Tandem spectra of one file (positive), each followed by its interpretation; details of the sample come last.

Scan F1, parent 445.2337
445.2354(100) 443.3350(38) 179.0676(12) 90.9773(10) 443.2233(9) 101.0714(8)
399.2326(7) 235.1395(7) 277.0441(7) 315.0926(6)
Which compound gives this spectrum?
Ion formula probably C20H39NaO7P+. This spectrum alone may not be enough to confirm it. Retention 9.5 min.

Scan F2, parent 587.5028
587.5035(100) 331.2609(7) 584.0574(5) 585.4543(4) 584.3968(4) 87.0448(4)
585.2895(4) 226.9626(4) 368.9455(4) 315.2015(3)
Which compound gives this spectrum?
Ion formula probably C36H68NaO4+. This scan alone may not settle the call. Retention 9.5 min.

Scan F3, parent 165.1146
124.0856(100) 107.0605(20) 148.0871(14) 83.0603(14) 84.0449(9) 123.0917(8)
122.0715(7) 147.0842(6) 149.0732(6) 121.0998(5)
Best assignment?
Precursor loses NH3 to 148.0871. Low-mass fragments fit 123.0917 C7H11N2+, 83.0603 C4H7N2+. Formula: undetermined. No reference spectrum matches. Retention 9.5 min.

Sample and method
Species: Homo sapiens
Acquired on: impact
Sample: time: day 2; material: feces; extract: ethanol-water (9:1); clinical group: healthy; method: C18 reverse phase, ESI positive, Maxis Impact HD
Data set: Malawi Legume Study
MassIVE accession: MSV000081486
